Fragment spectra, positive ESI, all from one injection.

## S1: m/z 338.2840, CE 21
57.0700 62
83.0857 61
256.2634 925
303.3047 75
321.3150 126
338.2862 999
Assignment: No formula scored well. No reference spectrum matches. RT = 17.7 min

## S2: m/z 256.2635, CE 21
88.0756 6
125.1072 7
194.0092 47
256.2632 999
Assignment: The ion is C16H34NO+. May be an in-source fragment. The spectrum may be mixed. RT = 17.7 min

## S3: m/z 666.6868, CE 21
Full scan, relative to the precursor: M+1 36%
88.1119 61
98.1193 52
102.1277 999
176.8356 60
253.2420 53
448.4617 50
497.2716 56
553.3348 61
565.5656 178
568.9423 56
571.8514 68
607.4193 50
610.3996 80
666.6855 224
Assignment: Formula candidates: C42H88N3O2+ (score 0.16, explains 35%). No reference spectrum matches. RT = 17.7 min

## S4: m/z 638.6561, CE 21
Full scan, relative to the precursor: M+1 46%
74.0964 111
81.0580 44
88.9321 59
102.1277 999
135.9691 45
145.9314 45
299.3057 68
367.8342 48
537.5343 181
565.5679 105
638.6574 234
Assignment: Formula candidates: C40H84N3O2+ (score 0.58, explains 68%). Assuming C40H84N3O2+: peaks explained: 565.5679 C36H73N2O2+, 537.5343 C34H69N2O2+, 299.3057 C18H39N2O+, 102.1277 C6H16N+, 74.0964 C4H12N+. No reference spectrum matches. RT = 17.7 min

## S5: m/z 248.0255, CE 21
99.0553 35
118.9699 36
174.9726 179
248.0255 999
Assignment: Tentatively Thiamethoxam urea, CN1COCN(Cc2cnc(Cl)s2)C1=O (C8H10ClN3O2S, [M+H]+). This scan alone may not settle the call. (p = 0.65). RT = 17.7 min.
Peaks:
99.0553 C4H7N2O+ loss of C4H4ClNOS
174.9726 C5H4ClN2OS+ loss of C3H7NO
248.0255 precursor
Candidates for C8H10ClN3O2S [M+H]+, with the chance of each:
Thiamethoxam urea, CN1COCN(Cc2cnc(Cl)s2)C1=O: 0.65
other: 0.35

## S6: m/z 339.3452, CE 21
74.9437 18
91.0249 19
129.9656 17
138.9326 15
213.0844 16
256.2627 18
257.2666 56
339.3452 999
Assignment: The ion is C22H44NO+. What was isolated is the M+1 isotope of that ion. RT = 17.8 min

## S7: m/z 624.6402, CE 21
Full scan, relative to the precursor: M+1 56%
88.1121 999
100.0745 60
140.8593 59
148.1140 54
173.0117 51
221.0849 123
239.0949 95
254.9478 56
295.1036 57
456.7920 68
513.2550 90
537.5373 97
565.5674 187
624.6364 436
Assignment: Precursor loses C3H9N to 565.5674. No formula scored well. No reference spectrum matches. RT = 17.8 min

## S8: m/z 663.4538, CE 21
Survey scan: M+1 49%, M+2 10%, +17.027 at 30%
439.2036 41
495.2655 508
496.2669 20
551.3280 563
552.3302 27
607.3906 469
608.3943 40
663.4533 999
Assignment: [M+H]+ of C42H63O4P, probably Tris(2,4-di-tert-butylphenyl)phosphate, CC(C)(C)c1ccc(OP(=O)(Oc2ccc(C(C)(C)C)cc2C(C)(C)C)Oc2ccc(C(C)(C)C)cc2C(C)(C)C)c(C(C)(C)C)c1. (p = 0.81). RT = 17.8 min.
Peaks:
439.2036 C26H32O4P+
495.2655 C30H40O4P+ loss of C12H24
551.3280 C34H48O4P+ loss of C8H16
607.3906 C38H56O4P+ loss of C4H8
663.4533 precursor
Candidates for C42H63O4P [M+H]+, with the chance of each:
Tris(2,4-di-tert-butylphenyl)phosphate, CC(C)(C)c1ccc(OP(=O)(Oc2ccc(C(C)(C)C)cc2C(C)(C)C)Oc2ccc(C(C)(C)C)cc2C(C)(C)C)c(C(C)(C)C)c1: 0.81
other: 0.19

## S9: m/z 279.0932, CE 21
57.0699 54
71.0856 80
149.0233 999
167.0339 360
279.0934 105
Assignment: No formula scored well. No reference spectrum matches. The spectrum may be mixed. RT = 17.8 min

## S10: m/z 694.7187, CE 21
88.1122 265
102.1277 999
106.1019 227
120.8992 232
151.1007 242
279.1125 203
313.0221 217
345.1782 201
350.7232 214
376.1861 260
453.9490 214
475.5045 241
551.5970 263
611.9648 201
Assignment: No formula scored well. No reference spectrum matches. RT = 17.8 min

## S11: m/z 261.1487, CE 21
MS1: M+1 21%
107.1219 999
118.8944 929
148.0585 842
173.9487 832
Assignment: The ion is C16H21O3+. Another ion of the same compound would help confirm this. RT = 17.9 min

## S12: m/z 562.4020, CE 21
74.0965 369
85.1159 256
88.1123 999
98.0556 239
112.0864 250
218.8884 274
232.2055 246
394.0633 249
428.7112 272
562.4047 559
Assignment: Formula candidates: C33H57NO4P+ (score 0.22, explains 41%). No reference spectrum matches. RT = 18.0 min

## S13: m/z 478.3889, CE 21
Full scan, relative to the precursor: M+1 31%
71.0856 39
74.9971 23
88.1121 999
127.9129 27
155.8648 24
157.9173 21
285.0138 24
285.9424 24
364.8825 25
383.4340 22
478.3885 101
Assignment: Ion formula probably C29H52NO4+. (p = 0.86). RT = 18.0 min.
Peaks:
88.1121 C5H14N+
478.3885 precursor

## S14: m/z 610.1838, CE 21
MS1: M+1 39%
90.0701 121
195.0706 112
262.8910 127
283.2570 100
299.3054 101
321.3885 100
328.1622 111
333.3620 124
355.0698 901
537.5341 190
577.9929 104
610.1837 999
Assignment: Likely siloxane background ion. This scan alone may not settle the call. (p = 0.93). RT = 18.0 min

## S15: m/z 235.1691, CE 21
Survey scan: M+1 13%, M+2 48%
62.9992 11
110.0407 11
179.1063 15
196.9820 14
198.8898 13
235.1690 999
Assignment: Ion formula probably C15H23O2+. RT = 18.0 min

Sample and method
Sample origin: Homo sapiens; human cytomegalovirus
Instrument: Thermo Orbitrap Exploris 240
Study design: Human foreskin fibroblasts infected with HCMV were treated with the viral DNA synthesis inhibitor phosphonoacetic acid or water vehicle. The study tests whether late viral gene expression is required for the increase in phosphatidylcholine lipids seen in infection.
Sample: dose: 100 ug/mL; time: 72 hours post infection; treatment: HCMV infection with phosphonoacetic acid; material: cultured primary fibroblast cells; method: positive mode, reversed phase C18; strain: primary human foreskin fibroblasts (HFF)
Project: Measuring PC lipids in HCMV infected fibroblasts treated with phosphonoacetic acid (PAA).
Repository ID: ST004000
